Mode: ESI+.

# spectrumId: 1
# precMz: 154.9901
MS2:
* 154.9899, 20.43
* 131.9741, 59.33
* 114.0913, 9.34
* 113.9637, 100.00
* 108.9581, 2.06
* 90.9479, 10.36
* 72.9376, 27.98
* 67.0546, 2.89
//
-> Likely inorganic or metal-containing ion. Confidence 0.80. Eluted at 982 s.

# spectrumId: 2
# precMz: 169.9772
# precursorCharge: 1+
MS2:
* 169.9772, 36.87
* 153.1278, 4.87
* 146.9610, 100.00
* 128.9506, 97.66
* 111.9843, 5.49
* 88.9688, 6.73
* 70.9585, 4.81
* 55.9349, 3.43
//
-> Likely inorganic or metal-containing ion. Confidence 0.80. Eluted at 982 s.

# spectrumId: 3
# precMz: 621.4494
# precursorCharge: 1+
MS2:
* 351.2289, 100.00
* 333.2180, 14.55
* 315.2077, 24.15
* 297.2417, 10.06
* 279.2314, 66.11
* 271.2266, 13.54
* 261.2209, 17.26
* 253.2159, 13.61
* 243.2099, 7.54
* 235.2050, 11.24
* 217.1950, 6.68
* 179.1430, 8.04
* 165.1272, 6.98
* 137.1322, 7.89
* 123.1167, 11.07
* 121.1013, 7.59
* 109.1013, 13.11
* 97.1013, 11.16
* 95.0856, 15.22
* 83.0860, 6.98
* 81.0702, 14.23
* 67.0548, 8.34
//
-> By mass alone: 165.1272 C11H17O+, 137.1322 C10H17+, 123.1167 C9H15+, 121.1013 C9H13+, 109.1013 C8H13+, 97.1013 C7H13+, 95.0856 C7H11+, 81.0702 C6H9+. Ranked ion formulas (unconfirmed): C33H66O8P+ (score 0.13, explains 96%). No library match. Eluted at 989 s.

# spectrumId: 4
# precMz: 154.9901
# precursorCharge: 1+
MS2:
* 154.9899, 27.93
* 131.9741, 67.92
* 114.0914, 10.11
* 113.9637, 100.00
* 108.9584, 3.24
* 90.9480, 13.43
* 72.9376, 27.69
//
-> Likely inorganic or metal-containing ion. Confidence 0.80. Eluted at 992 s.

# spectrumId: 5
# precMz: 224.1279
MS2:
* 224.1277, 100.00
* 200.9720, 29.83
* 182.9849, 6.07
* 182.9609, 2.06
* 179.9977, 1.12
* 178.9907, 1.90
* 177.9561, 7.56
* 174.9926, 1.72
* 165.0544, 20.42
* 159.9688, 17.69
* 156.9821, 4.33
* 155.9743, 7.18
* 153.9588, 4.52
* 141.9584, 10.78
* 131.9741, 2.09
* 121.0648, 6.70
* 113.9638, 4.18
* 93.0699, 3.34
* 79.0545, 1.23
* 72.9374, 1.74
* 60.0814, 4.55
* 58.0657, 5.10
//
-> Ion formula probably C12H18NO3+. Eluted at 992 s.

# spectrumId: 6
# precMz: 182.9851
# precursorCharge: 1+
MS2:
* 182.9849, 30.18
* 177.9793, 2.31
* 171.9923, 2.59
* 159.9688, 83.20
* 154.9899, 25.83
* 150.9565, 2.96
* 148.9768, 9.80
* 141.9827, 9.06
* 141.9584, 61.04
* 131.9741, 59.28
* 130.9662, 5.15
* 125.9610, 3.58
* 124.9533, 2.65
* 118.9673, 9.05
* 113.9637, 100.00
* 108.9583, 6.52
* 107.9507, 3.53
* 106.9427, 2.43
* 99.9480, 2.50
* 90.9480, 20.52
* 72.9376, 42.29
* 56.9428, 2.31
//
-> Likely inorganic or metal-containing ion. Confidence 0.80. Eluted at 995 s.

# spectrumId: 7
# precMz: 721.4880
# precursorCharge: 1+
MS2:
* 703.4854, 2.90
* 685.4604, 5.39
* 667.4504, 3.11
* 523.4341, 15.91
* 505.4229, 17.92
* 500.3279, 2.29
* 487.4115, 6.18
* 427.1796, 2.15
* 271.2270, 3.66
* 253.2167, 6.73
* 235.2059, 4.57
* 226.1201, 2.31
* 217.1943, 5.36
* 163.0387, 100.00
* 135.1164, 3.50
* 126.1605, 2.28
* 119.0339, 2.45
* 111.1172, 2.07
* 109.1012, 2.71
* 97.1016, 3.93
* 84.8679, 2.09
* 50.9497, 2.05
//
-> Likely formula C41H68O10 ([M+H]+, ion C41H69O10+). Confidence 0.89. Eluted at 999 s.
Peaks:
163.0387 = C9H7O3+
217.1943 = C16H25+
235.2059 = C16H27O+
253.2167 = C16H29O2+
523.4341 = C32H59O5+

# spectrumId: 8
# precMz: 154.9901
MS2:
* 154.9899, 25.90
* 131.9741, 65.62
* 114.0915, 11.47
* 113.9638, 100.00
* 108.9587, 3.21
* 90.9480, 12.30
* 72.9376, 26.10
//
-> Likely inorganic or metal-containing ion. Confidence 0.80. Eluted at 1003 s.

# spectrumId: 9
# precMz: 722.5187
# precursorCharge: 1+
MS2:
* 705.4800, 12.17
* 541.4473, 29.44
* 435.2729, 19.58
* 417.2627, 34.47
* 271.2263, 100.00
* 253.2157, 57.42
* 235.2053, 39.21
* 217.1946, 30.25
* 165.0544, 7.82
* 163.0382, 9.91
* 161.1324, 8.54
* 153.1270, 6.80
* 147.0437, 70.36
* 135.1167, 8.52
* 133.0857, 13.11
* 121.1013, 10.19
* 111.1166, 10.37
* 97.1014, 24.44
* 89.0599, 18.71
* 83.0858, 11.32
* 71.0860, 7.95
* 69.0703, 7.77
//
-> By mass alone: 161.1324 C12H17+, 153.1270 C10H17O+, 135.1167 C10H15+, 133.0857 C6H13O3+, 121.1013 C9H13+, 111.1166 C8H15+, 97.1014 C7H13+, 89.0599 C4H9O2+, 83.0858 C6H11+, 69.0703 C5H9+. Formula: undetermined. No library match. Eluted at 1008 s.

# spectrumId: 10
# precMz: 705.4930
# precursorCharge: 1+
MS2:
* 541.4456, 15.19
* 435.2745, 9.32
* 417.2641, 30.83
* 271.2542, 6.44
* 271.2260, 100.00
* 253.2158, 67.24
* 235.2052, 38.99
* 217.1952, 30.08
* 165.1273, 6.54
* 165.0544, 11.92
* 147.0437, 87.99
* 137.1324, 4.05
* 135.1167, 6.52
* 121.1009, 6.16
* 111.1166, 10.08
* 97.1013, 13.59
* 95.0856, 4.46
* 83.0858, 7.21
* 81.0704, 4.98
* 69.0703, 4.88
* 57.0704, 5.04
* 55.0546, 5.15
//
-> Likely formula C41H68O9 ([M+H]+, ion C41H69O9+). A better scan would help confirm this. Confidence 0.72. Eluted at 1010 s.
Peaks:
55.0546 = C4H7+
57.0704 = C4H9+
69.0703 = C5H9+
81.0704 = C6H9+
83.0858 = C6H11+
95.0856 = C7H11+
97.1013 = C7H13+
111.1166 = C8H15+
121.1009 = C9H13+
135.1167 = C10H15+
137.1324 = C10H17+
147.0437 = C9H7O2+
165.0544 = C9H9O3+
165.1273 = C11H17O+
217.1952 = C16H25+
235.2052 = C16H27O+
253.2158 = C16H29O2+
271.2260 = C16H31O3+
417.2641 = C25H37O5+
435.2745 = C25H39O6+
541.4456 = C32H61O6+

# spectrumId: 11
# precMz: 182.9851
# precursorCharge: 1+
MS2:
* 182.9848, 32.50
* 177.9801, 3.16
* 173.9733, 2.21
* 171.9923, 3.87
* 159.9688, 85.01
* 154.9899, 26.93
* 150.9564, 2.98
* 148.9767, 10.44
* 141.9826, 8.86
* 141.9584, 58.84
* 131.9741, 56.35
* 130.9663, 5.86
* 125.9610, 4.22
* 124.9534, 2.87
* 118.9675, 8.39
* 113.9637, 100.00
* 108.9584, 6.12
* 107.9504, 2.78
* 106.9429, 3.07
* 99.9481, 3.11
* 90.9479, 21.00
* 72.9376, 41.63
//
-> Likely inorganic or metal-containing ion. Confidence 0.80. Eluted at 1018 s.

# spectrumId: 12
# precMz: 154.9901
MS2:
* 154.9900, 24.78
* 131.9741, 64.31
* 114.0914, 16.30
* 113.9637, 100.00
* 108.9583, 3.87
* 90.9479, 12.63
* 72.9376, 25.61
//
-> Likely inorganic or metal-containing ion. Confidence 0.80. Eluted at 1026 s.

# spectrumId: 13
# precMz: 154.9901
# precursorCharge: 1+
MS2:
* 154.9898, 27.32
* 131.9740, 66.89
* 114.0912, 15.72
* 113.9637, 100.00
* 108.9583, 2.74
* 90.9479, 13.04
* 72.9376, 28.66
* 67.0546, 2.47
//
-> Likely inorganic or metal-containing ion. Confidence 0.80. Eluted at 1037 s.

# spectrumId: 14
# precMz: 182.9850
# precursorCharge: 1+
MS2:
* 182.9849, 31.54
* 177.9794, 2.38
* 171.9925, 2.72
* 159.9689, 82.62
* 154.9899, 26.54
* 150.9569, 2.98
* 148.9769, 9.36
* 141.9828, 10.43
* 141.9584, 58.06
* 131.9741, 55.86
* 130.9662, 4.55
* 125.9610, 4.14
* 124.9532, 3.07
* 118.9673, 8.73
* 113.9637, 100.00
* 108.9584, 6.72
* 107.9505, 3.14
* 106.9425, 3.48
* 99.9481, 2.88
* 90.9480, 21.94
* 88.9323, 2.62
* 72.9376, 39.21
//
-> Likely inorganic or metal-containing ion. Confidence 0.80. Eluted at 1040 s.

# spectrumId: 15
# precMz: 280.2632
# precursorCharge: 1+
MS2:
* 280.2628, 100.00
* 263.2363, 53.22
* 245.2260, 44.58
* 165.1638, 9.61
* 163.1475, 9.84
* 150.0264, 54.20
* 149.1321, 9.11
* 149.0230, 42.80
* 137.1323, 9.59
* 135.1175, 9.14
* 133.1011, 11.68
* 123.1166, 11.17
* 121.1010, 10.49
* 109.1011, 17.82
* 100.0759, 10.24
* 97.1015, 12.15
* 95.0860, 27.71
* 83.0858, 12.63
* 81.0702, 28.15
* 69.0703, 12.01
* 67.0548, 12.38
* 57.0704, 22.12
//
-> The ion is C18H34NO+. Confidence 0.97. Eluted at 1043 s.
Peaks:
57.0704 = C4H9+
67.0548 = C5H7+
69.0703 = C5H9+
81.0702 = C6H9+
83.0858 = C6H11+
95.0860 = C7H11+
97.1015 = C7H13+
100.0759 = C5H10NO+
109.1011 = C8H13+
121.1010 = C9H13+
123.1166 = C9H15+
133.1011 = C10H13+
135.1175 = C10H15+
137.1323 = C10H17+
149.1321 = C11H17+
163.1475 = C12H19+
165.1638 = C12H21+
245.2260 = C18H29+ (H2O + NH3 lost)
263.2363 = C18H31O+ (NH3 lost)
280.2628 = precursor

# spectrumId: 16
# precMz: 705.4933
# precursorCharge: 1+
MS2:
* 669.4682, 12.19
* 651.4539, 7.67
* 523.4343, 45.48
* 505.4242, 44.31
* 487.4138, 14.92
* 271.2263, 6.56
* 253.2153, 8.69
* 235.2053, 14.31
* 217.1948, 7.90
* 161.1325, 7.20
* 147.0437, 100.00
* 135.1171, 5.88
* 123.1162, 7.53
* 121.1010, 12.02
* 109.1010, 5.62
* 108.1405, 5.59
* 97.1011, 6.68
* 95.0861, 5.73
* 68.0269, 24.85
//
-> Likely formula C41H68O9 ([M+H]+, ion C41H69O9+). Confidence 0.75. Eluted at 1046 s.
Peaks:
95.0861 = C7H11+
97.1011 = C7H13+
109.1010 = C8H13+
121.1010 = C9H13+
123.1162 = C9H15+
135.1171 = C10H15+
147.0437 = C9H7O2+
161.1325 = C12H17+
217.1948 = C16H25+
235.2053 = C16H27O+
253.2153 = C16H29O2+
271.2263 = C16H31O3+
487.4138 = C32H55O3+
505.4242 = C32H57O4+
523.4343 = C32H59O5+

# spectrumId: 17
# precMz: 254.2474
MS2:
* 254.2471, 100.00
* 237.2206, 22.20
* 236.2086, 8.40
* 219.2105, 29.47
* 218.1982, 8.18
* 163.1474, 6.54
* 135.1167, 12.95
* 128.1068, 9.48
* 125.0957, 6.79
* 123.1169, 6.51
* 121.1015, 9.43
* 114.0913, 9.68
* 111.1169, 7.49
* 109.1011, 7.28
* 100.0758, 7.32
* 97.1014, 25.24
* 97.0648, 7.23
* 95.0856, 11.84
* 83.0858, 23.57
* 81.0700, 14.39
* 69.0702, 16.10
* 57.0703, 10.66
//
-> Likely formula C16H31NO ([M+H]+, ion C16H32NO+). Confidence 0.77. Eluted at 1050 s.
Peaks:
57.0703 = C4H9+
69.0702 = C5H9+
81.0700 = C6H9+
83.0858 = C6H11+
95.0856 = C7H11+
97.0648 = C6H9O+
97.1014 = C7H13+
100.0758 = C5H10NO+
109.1011 = C8H13+
111.1169 = C8H15+
114.0913 = C6H12NO+
121.1015 = C9H13+
123.1169 = C9H15+
125.0957 = C8H13O+
128.1068 = C7H14NO+
135.1167 = C10H15+
219.2105 = C16H27+ (H2O + NH3 lost)
237.2206 = C16H29O+ (NH3 lost)
254.2471 = precursor

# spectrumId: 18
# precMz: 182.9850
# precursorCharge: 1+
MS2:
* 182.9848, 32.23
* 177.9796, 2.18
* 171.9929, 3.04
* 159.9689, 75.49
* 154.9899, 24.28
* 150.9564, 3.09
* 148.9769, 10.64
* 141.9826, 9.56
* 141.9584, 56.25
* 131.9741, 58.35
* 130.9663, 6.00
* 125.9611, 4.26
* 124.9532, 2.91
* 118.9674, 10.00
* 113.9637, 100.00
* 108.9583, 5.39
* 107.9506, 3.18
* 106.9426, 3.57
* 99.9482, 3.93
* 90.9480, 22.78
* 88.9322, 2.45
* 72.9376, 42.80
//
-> Likely inorganic or metal-containing ion. Confidence 0.80. Eluted at 1051 s.

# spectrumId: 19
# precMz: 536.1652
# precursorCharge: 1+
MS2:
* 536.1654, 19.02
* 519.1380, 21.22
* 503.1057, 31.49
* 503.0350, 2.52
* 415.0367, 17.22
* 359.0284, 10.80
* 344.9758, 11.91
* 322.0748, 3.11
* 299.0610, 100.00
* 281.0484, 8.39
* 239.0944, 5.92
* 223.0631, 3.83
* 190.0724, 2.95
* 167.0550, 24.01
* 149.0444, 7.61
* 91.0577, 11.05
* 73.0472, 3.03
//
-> Likely siloxane background ion. Confidence 0.95. Eluted at 1057 s.

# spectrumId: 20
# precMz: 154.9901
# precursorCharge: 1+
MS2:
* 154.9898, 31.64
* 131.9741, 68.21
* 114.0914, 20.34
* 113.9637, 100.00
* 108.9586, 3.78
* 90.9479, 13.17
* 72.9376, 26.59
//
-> Likely inorganic or metal-containing ion. Confidence 0.80. Eluted at 1061 s.

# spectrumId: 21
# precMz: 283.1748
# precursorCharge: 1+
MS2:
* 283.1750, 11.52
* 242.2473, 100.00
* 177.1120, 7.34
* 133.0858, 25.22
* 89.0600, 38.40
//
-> [M+H]+ of C12H26O7, probably Hexaethylene glycol, OCCOCCOCCOCCOCCOCCO. Much of the strong signal is not assigned to this ion. Eluted at 1063 s.

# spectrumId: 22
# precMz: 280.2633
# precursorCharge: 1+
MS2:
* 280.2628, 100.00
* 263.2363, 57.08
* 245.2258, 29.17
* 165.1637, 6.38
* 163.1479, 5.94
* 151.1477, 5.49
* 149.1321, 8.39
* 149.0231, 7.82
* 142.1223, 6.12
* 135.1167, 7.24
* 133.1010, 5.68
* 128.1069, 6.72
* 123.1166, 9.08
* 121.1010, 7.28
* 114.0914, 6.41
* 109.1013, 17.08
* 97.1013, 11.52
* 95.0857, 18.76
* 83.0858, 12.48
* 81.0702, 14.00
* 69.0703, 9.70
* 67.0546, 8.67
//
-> Likely formula C18H33NO ([M+H]+, ion C18H34NO+). Confidence 0.85. Eluted at 1066 s.
Peaks:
67.0546 = C5H7+
69.0703 = C5H9+
81.0702 = C6H9+
83.0858 = C6H11+
95.0857 = C7H11+
97.1013 = C7H13+
109.1013 = C8H13+
114.0914 = C6H12NO+
121.1010 = C9H13+
123.1166 = C9H15+
128.1069 = C7H14NO+
133.1010 = C10H13+
135.1167 = C10H15+
142.1223 = C8H16NO+
149.1321 = C11H17+
151.1477 = C11H19+
163.1479 = C12H19+
165.1637 = C12H21+
245.2258 = C18H29+ (H2O + NH3 lost)
263.2363 = C18H31O+ (NH3 lost)
280.2628 = precursor

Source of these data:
Organism: Solanum
Acquired on: Q Exactive Plus
Preparation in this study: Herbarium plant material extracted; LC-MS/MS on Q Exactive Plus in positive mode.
This injection: method: positive mode, Q Exactive Plus; material: herbarium plant specimen
Project: RFA Herbarium Solanum samples 2018
